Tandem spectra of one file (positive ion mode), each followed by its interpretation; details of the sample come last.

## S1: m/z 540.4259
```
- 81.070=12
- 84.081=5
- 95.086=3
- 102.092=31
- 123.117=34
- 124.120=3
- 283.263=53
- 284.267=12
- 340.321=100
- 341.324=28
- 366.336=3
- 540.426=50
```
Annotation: Likely formula C31H57NO6 ([M+H]+, ion C31H58NO6+). Estimated probability 0.81. RT = 5.5 min.
Ranked candidates for C31H57NO6 [M+H]+: CCCCCCCCCCCCCCCC(=O)OCCN1C(C)(C)CC(OC(=O)CCC(=O)O)CC1(C)C (in silico), p=0.23 | other, p=0.77
Peak assignments: m/z 81.070 C6H9+ | m/z 84.081 C5H10N+ | m/z 102.092 C5H12NO+ | m/z 123.117 C9H15+ | m/z 283.263 C18H35O2+ | m/z 340.321 C21H42NO2+ | m/z 540.426 precursor

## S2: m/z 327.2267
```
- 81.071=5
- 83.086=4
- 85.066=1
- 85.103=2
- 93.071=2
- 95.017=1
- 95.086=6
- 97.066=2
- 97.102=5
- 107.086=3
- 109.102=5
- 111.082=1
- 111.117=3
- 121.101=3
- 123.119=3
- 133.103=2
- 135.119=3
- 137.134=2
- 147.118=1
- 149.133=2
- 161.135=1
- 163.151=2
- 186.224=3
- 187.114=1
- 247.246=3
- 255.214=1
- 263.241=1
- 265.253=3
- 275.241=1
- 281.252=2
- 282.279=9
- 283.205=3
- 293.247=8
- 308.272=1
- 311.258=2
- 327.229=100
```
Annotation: Fragments with one fitting formula: 149.133 C11H17+, 121.101 C9H13+, 111.117 C8H15+, 109.102 C8H13+, 107.086 C8H11+, 97.102 C7H13+, 95.086 C7H11+, 83.086 C6H11+, 81.071 C6H9+. RT = 5.5 min

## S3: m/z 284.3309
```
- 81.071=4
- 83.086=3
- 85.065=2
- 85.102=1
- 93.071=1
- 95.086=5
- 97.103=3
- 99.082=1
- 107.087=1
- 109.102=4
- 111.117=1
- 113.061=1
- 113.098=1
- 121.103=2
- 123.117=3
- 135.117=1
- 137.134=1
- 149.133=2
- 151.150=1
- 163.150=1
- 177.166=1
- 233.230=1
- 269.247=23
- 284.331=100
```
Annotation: Composition C19H42N+; not identified further. This scan alone may not settle the call. RT = 5.5 min

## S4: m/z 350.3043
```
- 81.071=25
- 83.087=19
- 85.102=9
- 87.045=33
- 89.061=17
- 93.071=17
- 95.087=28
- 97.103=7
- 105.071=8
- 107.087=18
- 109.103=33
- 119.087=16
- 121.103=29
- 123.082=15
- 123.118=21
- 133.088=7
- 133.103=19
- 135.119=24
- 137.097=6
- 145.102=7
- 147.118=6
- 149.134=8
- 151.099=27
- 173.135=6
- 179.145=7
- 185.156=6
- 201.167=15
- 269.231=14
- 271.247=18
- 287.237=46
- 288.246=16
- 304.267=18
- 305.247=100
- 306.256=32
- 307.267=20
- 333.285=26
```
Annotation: Composition C22H40NO2+; not identified further. RT = 5.6 min

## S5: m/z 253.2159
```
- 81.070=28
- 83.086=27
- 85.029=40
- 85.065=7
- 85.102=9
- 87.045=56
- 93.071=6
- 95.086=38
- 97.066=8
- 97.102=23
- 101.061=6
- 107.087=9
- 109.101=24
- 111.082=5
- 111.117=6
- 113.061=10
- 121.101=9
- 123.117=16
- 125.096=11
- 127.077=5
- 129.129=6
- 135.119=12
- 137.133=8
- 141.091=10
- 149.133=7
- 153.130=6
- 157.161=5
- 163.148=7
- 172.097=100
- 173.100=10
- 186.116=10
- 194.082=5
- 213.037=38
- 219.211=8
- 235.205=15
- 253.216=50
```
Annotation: Composition C16H29O2+; not identified further. Estimated probability 0.97. RT = 5.6 min.
Peak assignments: m/z 81.070 C6H9+ | m/z 83.086 C6H11+ | m/z 85.029 C4H5O2+ | m/z 85.065 C5H9O+ | m/z 85.102 C6H13+ | m/z 87.045 C4H7O2+ | m/z 95.086 C7H11+ | m/z 97.102 C7H13+ | m/z 109.101 C8H13+ | m/z 111.117 C8H15+ | m/z 121.101 C9H13+ | m/z 123.117 C9H15+ | m/z 125.096 C8H13O+ | m/z 137.133 C10H17+ | m/z 141.091 C8H13O2+ | m/z 149.133 C11H17+ | m/z 163.148 C12H19+ (C4H10O2 lost) | m/z 235.205 C16H27O+ (H2O lost) | m/z 253.216 precursor

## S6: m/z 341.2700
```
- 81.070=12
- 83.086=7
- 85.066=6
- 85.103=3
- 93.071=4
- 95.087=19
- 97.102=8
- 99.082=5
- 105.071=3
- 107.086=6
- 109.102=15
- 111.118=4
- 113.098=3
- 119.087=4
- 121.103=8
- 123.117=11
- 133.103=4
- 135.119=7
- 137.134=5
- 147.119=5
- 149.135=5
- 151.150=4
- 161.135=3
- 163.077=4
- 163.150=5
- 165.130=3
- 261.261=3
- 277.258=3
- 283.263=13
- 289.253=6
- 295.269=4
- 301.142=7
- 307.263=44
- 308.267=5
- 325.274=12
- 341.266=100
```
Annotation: Fragments with one fitting formula: 123.117 C9H15+, 109.102 C8H13+, 107.086 C8H11+, 97.102 C7H13+, 83.086 C6H11+, 81.070 C6H9+. RT = 5.6 min

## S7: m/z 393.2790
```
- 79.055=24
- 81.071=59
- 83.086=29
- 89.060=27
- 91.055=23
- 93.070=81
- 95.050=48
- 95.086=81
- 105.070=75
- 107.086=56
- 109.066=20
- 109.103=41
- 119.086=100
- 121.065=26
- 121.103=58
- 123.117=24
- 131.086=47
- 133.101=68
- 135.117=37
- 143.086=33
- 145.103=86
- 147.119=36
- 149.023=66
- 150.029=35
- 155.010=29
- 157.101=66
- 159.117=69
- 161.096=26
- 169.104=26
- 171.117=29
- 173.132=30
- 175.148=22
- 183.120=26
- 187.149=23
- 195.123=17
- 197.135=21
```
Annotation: Likely formula C27H36O2 ([M+H]+, ion C27H37O2+). Estimated probability 0.74. RT = 5.6 min.
Ranked candidates for C27H36O2 [M+H]+: 3-hydroxy-10'-apo-alpha-carotenal, CC(C=CC=O)=CC=CC=C(C)C=CC=C(C)C=CC1C(C)=CC(O)CC1(C)C, p=0.37 | other, p=0.63
Peak assignments: m/z 79.055 C6H7+ | m/z 83.086 C6H11+ | m/z 91.055 C7H7+ | m/z 93.070 C7H9+ | m/z 95.050 C6H7O+ | m/z 95.086 C7H11+ | m/z 105.070 C8H9+ | m/z 107.086 C8H11+ | m/z 119.086 C9H11+ | m/z 121.065 C8H9O+ | m/z 123.117 C9H15+ | m/z 131.086 C10H11+ | m/z 133.101 C10H13+ | m/z 135.117 C10H15+ | m/z 143.086 C11H11+ | m/z 157.101 C12H13+ | m/z 159.117 C12H15+ | m/z 161.096 C11H13O+ | m/z 171.117 C13H15+ | m/z 173.132 C13H17+ | m/z 175.148 C13H19+ | m/z 187.149 C14H19+

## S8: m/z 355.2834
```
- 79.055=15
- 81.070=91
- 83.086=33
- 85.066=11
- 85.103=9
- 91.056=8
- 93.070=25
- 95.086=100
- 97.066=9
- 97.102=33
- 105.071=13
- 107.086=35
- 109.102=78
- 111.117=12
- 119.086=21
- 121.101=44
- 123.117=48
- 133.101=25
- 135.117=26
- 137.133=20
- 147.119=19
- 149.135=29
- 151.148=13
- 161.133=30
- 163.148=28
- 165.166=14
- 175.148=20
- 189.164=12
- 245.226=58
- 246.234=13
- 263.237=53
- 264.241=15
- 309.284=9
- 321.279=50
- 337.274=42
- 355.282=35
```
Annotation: Likely formula C21H38O4 ([M+H]+, ion C21H39O4+). Estimated probability 0.95. RT = 5.6 min.
Peak assignments: m/z 79.055 C6H7+ | m/z 81.070 C6H9+ | m/z 83.086 C6H11+ | m/z 93.070 C7H9+ | m/z 95.086 C7H11+ | m/z 97.102 C7H13+ | m/z 107.086 C8H11+ | m/z 109.102 C8H13+ | m/z 111.117 C8H15+ | m/z 119.086 C9H11+ | m/z 121.101 C9H13+ | m/z 123.117 C9H15+ | m/z 133.101 C10H13+ | m/z 135.117 C10H15+ | m/z 137.133 C10H17+ | m/z 151.148 C11H19+ | m/z 161.133 C12H17+ | m/z 163.148 C12H19+ | m/z 175.148 C13H19+ | m/z 189.164 C14H21+ | m/z 245.226 C18H29+ | m/z 263.237 C18H31O+ (C3H8O3 lost) | m/z 337.274 C21H37O3+ (H2O lost) | m/z 355.282 precursor

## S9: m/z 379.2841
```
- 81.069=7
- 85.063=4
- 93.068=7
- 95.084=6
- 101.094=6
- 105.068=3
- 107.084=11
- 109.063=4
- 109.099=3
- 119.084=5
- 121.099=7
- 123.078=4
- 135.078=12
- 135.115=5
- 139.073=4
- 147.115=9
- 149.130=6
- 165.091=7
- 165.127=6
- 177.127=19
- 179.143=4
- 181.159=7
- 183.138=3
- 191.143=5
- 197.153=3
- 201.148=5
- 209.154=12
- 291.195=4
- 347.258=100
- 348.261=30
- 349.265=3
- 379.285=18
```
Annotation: Ion formula probably C23H39O4+. This scan alone may not settle the call. Estimated probability 0.86. RT = 5.6 min.
Ranked candidates for C23H38O4 [M+H]+: CCC=CC=CC=CCCCCCCCCC1(C)CC(C)(CC(=O)O)OO1, p=0.09 | COC1(OC)CCC2(C)C(CCC3C2CCC2(C)C(OC(C)=O)CCC32)C1, p=0.07 | C=C1CCC2C(C)(COC(C)=O)CCCC2(C)C1CCC(C)CC(=O)OC, p=0.06 | other, p=0.78
Peak assignments: m/z 165.091 C10H13O2+ | m/z 165.127 C11H17O+ | m/z 177.127 C12H17O+ | m/z 181.159 C12H21O+ | m/z 191.143 C13H19O+ | m/z 201.148 C11H21O3+ | m/z 209.154 C13H21O2+ | m/z 291.195 C18H27O3+ (C5H12O lost) | m/z 347.258 C22H35O3+ (CH4O lost) | m/z 379.285 precursor

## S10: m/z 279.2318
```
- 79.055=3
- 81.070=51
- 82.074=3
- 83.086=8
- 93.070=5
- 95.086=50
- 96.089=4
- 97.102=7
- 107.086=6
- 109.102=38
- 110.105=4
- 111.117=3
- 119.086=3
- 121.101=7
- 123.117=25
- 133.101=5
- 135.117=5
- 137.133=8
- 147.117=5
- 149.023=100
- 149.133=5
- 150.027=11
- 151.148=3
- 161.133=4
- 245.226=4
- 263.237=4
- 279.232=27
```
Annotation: Composition C18H31O2+; not identified further. Likely class: Fatty Acyls. Estimated probability 1.00. RT = 5.6 min.
Peak assignments: m/z 81.070 C6H9+ | m/z 83.086 C6H11+ | m/z 93.070 C7H9+ | m/z 95.086 C7H11+ | m/z 97.102 C7H13+ | m/z 107.086 C8H11+ | m/z 109.102 C8H13+ | m/z 121.101 C9H13+ | m/z 123.117 C9H15+ | m/z 133.101 C10H13+ | m/z 135.117 C10H15+ | m/z 137.133 C10H17+ | m/z 147.117 C11H15+ | m/z 149.133 C11H17+ | m/z 279.232 precursor

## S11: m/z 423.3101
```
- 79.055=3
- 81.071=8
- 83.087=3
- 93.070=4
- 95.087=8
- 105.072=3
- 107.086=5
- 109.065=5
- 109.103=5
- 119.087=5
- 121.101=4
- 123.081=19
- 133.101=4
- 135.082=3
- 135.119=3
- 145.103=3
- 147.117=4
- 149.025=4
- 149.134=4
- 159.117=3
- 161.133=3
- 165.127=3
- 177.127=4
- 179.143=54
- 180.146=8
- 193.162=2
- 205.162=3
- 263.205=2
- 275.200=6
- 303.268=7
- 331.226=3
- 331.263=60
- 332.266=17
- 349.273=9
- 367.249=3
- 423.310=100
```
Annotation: Likely formula C25H42O5 ([M+H]+, ion C25H43O5+). Estimated probability 0.83. RT = 5.6 min.
Ranked candidates for C25H42O5 [M+H]+: CCCCCc1oc(C=CCCCCCCCCC(=O)OCC(O)CO)c(C)c1C (in silico), p=0.16 | other, p=0.84
Peak assignments: m/z 79.055 C6H7+ | m/z 81.071 C6H9+ | m/z 93.070 C7H9+ | m/z 107.086 C8H11+ | m/z 109.065 C7H9O+ | m/z 121.101 C9H13+ | m/z 123.081 C8H11O+ | m/z 133.101 C10H13+ | m/z 147.117 C11H15+ | m/z 159.117 C12H15+ | m/z 161.133 C12H17+ | m/z 165.127 C11H17O+ | m/z 177.127 C12H17O+ | m/z 179.143 C12H19O+ | m/z 275.200 C18H27O2+ | m/z 303.268 C21H35O+ | m/z 331.263 C22H35O2+ (C3H8O3 lost) | m/z 349.273 C22H37O3+ (C3H6O2 lost) | m/z 367.249 C21H35O5+ (C4H8 lost) | m/z 423.310 precursor

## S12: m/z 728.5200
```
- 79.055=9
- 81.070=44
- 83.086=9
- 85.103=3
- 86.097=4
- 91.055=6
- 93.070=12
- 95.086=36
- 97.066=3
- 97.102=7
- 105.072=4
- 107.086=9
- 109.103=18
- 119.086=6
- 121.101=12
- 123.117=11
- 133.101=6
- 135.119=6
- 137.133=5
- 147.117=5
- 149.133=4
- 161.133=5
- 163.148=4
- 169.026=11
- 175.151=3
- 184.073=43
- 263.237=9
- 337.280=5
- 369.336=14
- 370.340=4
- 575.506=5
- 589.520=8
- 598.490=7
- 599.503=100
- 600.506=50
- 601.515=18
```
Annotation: Ion formula probably C40H75NO8P+. Estimated probability 0.79. RT = 5.6 min.
Ranked candidates for C40H71O8P [M+NH4]+: CCCCCC=CCC=CCCCCCCCC(=O)OCC(COP(=O)(O)OC)OC(=O)CCCCCCCC=CCC=CCCCCC, p=0.13 | other, p=0.87
Peak assignments: m/z 79.055 C6H7+ | m/z 81.070 C6H9+ | m/z 83.086 C6H11+ | m/z 91.055 C7H7+ | m/z 93.070 C7H9+ | m/z 95.086 C7H11+ | m/z 97.102 C7H13+ | m/z 107.086 C8H11+ | m/z 119.086 C9H11+ | m/z 121.101 C9H13+ | m/z 123.117 C9H15+ | m/z 133.101 C10H13+ | m/z 137.133 C10H17+ | m/z 147.117 C11H15+ | m/z 149.133 C11H17+ | m/z 161.133 C12H17+ | m/z 163.148 C12H19+ | m/z 169.026 C4H10O5P+ | m/z 184.073 C5H15NO4P+ | m/z 263.237 C18H31O+ | m/z 369.336 C23H45O3+ | m/z 575.506 C37H67O4+ | m/z 589.520 C38H69O4+ | m/z 599.503 C39H67O4+

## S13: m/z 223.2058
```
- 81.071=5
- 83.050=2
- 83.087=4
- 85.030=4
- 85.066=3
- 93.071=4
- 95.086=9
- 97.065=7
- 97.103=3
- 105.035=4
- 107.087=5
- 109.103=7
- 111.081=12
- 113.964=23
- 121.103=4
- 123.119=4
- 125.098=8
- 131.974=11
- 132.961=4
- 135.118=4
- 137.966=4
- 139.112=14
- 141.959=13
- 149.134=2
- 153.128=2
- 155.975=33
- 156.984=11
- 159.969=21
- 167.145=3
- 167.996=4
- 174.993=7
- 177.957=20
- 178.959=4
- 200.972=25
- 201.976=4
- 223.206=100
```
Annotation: Likely formula C15H26O ([M+H]+, ion C15H27O+). Much of the strong signal is not assigned to this ion. RT = 5.6 min

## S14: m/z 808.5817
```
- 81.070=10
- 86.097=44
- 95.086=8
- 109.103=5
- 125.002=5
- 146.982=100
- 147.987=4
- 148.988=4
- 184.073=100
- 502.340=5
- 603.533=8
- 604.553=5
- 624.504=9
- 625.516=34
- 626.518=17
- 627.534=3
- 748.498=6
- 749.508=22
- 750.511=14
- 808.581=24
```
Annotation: Ion formula probably C44H84NNaO8P+. Estimated probability 0.77. RT = 5.7 min.
Peak assignments: m/z 81.070 C6H9+ | m/z 86.097 C5H12N+ | m/z 95.086 C7H11+ | m/z 146.982 C2H5NaO4P+ | m/z 603.533 C37H72NaO4+ | m/z 808.581 precursor

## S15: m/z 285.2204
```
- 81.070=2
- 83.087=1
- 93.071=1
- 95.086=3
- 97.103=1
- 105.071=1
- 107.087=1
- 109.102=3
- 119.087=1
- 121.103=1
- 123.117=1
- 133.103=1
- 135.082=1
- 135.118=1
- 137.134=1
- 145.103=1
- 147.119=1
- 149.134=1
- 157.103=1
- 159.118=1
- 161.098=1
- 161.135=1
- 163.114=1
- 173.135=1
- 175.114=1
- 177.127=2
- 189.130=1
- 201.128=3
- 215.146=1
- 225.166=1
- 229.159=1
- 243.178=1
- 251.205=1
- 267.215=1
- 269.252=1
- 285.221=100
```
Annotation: Composition C20H29O+; not identified further. This scan alone may not settle the call. RT = 5.7 min

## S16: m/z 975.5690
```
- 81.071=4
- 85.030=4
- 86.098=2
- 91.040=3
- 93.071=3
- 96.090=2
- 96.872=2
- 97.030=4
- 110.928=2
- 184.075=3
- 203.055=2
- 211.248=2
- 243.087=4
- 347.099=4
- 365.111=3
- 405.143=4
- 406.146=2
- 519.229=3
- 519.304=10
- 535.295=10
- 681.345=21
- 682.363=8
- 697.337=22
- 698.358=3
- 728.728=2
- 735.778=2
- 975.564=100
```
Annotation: Fragments with one fitting formula: 97.030 C5H5O2+, 91.040 C3H7O3+. RT = 5.7 min

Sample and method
Sample origin: Zea mays
Instrument: Q-Exactive
Study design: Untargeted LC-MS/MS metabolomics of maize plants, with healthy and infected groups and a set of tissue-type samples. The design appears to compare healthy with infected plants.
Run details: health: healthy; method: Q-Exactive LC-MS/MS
Data set: 3D-Maize I
